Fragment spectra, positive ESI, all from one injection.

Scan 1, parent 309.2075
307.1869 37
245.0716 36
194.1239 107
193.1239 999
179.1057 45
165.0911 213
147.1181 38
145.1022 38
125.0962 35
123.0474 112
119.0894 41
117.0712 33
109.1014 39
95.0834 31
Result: Likely formula C18H28O4 ([M+H]+, ion C18H29O4+). tR 7.0 min.
Peak formulas, by exact mass: 165.0911 C10H13O2+; 179.1057 C11H15O2+; 193.1239 C12H17O2+

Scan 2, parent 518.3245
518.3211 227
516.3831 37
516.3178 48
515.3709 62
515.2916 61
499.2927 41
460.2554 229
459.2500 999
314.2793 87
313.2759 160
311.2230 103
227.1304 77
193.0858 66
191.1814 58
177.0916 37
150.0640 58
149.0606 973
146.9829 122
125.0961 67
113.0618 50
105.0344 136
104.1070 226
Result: Likely the lipid LPC 16:0 (C24H50NO7P, [M+Na]+). tR 7.0 min.
Peak formulas, by exact mass: 104.1070 C5H14NO+; 105.0344 C7H5O+; 125.0961 C8H13O+; 146.9829 C2H5NaO4P+; 149.0606 C9H9O2+; 193.0858 C11H13O3+; 311.2230 C18H31O4+; 313.2759 C19H37O3+; 459.2500 C21H41NaO7P+ (loss of C3H9N); 518.3211 C24H50NNaO7P+ (precursor)

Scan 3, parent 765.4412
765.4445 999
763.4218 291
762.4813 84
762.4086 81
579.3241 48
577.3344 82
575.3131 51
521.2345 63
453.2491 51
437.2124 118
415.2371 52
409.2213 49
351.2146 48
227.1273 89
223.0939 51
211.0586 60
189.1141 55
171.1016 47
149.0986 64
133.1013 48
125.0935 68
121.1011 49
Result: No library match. Formula: undetermined. By mass alone: 133.1013 C10H13+, 121.1011 C9H13+. tR 7.1 min.

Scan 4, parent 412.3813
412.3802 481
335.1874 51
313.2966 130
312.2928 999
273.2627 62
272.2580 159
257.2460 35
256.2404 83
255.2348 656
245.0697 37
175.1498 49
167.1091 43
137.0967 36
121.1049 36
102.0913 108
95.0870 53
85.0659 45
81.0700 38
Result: Likely formula C25H49NO3 ([M+H]+, ion C25H50NO3+). tR 7.2 min.
Candidates for C25H49NO3 [M+H]+, with the chance of each: CCCCCCCCCCCCCC(=O)OCCN1C(C)(C)CC(O)CC1(C)C (in silico) 0.19; other 0.81
Peak formulas, by exact mass: 85.0659 C5H9O+; 95.0870 C7H11+; 102.0913 C5H12NO+; 175.1498 C13H19+; 272.2580 C16H34NO2+; 312.2928 C19H38NO2+; 412.3802 C25H50NO3+ (precursor)

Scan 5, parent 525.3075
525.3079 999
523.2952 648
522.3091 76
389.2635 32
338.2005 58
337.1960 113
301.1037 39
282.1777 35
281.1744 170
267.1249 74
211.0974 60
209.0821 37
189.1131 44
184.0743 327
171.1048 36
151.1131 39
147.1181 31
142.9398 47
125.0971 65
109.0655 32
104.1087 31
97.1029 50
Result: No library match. Formula: undetermined. By mass alone: 151.1131 C10H15O+, 125.0971 C8H13O+. tR 7.2 min.

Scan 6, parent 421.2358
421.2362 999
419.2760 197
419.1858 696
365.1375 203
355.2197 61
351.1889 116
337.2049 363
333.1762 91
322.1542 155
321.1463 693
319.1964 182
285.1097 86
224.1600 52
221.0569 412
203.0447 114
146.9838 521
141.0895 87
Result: Tentative composition C18H39NaO7P+. A better scan would help confirm this. tR 7.4 min.

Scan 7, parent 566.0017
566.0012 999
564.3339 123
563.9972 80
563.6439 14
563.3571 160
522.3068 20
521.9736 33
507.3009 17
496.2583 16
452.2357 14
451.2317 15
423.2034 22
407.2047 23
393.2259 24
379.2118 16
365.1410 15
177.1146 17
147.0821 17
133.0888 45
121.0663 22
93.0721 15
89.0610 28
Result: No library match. Formula: undetermined. By mass alone: 121.0663 C8H9O+, 89.0610 C4H9O2+. Possible markers: 89.0610 (polyethylene glycol unit). tR 7.4 min.

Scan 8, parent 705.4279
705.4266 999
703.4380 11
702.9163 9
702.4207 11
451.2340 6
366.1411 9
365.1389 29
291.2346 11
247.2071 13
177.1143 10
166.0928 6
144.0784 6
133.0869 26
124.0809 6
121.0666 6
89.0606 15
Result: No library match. Formula: undetermined. By mass alone: 133.0869 C6H13O3+, 89.0606 C4H9O2+. Possible markers: 133.0869 (polyethylene glycol unit), 89.0606 (polyethylene glycol unit). tR 7.5 min.

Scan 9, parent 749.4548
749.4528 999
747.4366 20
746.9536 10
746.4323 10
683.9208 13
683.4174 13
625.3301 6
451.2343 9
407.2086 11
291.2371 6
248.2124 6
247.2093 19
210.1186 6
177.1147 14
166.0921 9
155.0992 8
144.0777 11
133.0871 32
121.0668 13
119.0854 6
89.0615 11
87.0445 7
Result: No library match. Formula: undetermined. By mass alone: 119.0854 C9H11+, 87.0445 C4H7O2+. tR 7.5 min.

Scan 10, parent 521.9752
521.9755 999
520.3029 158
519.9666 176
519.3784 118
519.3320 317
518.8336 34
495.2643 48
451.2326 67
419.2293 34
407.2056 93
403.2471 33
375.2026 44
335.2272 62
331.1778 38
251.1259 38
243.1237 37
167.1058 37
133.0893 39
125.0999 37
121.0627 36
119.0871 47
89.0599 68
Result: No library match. Formula: undetermined. By mass alone: 89.0599 C4H9O2+. Possible markers: 89.0599 (polyethylene glycol unit). tR 7.5 min.

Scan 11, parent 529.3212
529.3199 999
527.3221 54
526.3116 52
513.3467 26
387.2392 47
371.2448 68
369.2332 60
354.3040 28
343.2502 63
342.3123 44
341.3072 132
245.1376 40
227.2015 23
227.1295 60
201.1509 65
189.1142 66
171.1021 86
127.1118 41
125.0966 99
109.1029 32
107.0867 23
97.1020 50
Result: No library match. Formula: undetermined. By mass alone: 107.0867 C8H11+, 97.1020 C7H13+. tR 7.6 min.

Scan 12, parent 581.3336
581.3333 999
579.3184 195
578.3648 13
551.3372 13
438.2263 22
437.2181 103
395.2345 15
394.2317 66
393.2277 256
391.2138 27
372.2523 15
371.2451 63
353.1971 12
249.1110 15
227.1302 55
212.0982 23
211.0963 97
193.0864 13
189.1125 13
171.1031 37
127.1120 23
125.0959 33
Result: Tentative composition C29H50NaO10+. tR 7.6 min.
Peak formulas, by exact mass: 125.0959 C8H13O+; 127.1120 C8H15O+; 171.1031 C9H15O3+; 189.1125 C9H17O4+; 193.0864 C11H13O3+; 211.0963 C11H15O4+; 353.1971 C19H29O6+; 371.2451 C20H35O6+; 437.2181 C21H34NaO8+; 581.3333 C29H50NaO10+ (precursor)

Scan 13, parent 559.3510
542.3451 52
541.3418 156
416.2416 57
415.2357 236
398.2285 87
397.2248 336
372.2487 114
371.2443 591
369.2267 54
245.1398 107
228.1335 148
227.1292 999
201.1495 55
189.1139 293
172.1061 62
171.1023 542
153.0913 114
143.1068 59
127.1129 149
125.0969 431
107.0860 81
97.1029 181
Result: Tentative composition C29H51O10+. tR 7.6 min.
Peak formulas, by exact mass: 107.0860 C8H11+; 125.0969 C8H13O+; 127.1129 C8H15O+; 143.1068 C8H15O2+; 153.0913 C9H13O2+; 171.1023 C9H15O3+; 189.1139 C9H17O4+; 201.1495 C11H21O3+; 227.1292 C12H19O4+; 245.1398 C12H21O5+; 369.2267 C20H33O6+; 371.2443 C20H35O6+; 397.2248 C21H33O7+; 415.2357 C21H35O8+; 541.3418 C29H49O9+ (loss of H2O)

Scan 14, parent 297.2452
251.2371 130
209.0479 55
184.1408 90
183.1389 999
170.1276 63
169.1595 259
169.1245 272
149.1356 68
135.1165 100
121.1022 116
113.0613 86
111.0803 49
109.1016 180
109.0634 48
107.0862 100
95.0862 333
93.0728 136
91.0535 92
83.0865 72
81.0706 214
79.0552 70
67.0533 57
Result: Tentative composition C18H33O3+. tR 7.6 min.
Peak formulas, by exact mass: 67.0533 C5H7+; 79.0552 C6H7+; 81.0706 C6H9+; 83.0865 C6H11+; 91.0535 C7H7+; 95.0862 C7H11+; 107.0862 C8H11+; 109.1016 C8H13+; 111.0803 C7H11O+; 121.1022 C9H13+; 135.1165 C10H15+; 169.1595 C11H21O+; 183.1389 C11H19O2+; 251.2371 C17H31O+ (loss of CH2O2)

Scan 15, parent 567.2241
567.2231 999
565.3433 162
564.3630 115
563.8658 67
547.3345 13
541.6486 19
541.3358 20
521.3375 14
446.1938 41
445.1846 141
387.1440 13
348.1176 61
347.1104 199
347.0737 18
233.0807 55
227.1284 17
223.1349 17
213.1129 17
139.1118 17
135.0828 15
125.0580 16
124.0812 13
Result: Tentative composition C29H36NaO10+. A better scan would help confirm this. tR 7.6 min.
Peak formulas, by exact mass: 125.0580 C5H10NaO2+; 139.1118 C9H15O+; 213.1129 C11H17O4+; 223.1349 C13H19O3+; 227.1284 C12H19O4+; 347.0737 C15H16NaO8+; 347.1104 C16H20NaO7+; 348.1176 C16H21NaO7+•; 567.2231 C29H36NaO10+ (precursor)

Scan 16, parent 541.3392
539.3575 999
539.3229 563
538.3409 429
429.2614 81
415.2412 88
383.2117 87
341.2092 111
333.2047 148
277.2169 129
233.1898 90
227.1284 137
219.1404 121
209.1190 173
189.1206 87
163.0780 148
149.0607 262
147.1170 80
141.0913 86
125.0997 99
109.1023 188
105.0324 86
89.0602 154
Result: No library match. Formula: undetermined. By mass alone: 147.1170 C11H15+, 109.1023 C8H13+, 89.0602 C4H9O2+. Possible markers: 89.0602 (polyethylene glycol unit). tR 7.6 min.

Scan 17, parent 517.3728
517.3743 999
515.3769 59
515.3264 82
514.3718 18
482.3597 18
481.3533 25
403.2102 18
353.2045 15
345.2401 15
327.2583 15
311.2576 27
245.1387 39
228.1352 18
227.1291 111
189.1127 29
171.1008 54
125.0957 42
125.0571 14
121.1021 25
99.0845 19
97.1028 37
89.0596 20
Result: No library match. Formula: undetermined. Neutral losses: 2 H2O to 481.3533. By mass alone: 121.1021 C9H13+, 89.0596 C4H9O2+. Possible markers: 89.0596 (polyethylene glycol unit). tR 7.7 min.

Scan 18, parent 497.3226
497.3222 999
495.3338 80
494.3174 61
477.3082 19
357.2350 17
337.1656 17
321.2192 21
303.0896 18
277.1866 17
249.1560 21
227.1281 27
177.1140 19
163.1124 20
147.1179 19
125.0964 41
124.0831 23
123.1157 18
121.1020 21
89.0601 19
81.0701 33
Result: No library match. Formula: undetermined. By mass alone: 147.1179 C11H15+, 121.1020 C9H13+, 89.0601 C4H9O2+, 81.0701 C6H9+. Possible markers: 89.0601 (polyethylene glycol unit). tR 7.7 min.

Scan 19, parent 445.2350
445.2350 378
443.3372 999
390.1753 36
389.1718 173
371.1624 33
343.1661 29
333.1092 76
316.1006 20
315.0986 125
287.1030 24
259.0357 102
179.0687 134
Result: Tentative composition C20H39NaO7P+. tR 8.0 min.

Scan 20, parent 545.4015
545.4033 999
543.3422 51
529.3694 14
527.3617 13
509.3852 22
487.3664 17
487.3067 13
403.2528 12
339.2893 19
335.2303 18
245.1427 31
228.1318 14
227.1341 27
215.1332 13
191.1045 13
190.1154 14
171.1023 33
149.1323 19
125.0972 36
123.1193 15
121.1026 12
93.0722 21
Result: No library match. Formula: undetermined. By mass alone: 125.0972 C8H13O+, 121.1026 C9H13+. tR 8.1 min.

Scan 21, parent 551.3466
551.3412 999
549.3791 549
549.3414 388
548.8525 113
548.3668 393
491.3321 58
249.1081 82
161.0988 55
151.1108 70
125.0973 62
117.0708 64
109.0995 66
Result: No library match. Formula: undetermined. By mass alone: 125.0973 C8H13O+, 117.0708 C9H9+. tR 8.2 min.

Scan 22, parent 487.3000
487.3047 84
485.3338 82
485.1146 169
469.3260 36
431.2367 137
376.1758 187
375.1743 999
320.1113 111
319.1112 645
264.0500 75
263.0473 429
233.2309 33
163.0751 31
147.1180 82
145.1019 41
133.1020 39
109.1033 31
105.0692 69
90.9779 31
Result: [M+H]+ of C29H43O4P; best candidate, uncertain: CC(C)(C)c1cc2c(c(C(C)(C)C)c1)OP(=O)(O)Oc1c(cc(C(C)(C)C)cc1C(C)(C)C)C2. Class: Organic phosphoric acids and derivatives. tR 8.4 min.
Candidates for C29H43O4P [M+H]+, with the chance of each: CC(C)(C)c1cc2c(c(C(C)(C)C)c1)OP(=O)(O)Oc1c(cc(C(C)(C)C)cc1C(C)(C)C)C2 0.57; other 0.43
Peak formulas, by exact mass: 105.0692 C8H9+; 145.1019 C11H13+; 147.1180 C11H15+; 263.0473 C13H12O4P+; 319.1112 C17H20O4P+; 375.1743 C21H28O4P+; 431.2367 C25H36O4P+ (loss of C4H8)

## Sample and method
Sample origin: Homo sapiens
Instrument: maXis
Preparation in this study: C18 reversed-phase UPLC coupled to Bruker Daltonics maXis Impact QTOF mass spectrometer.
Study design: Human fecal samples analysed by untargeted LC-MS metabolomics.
Material: feces
Method: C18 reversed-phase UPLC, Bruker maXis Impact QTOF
Dataset: ONR - Human- QTOF
Keywords: human, fecal
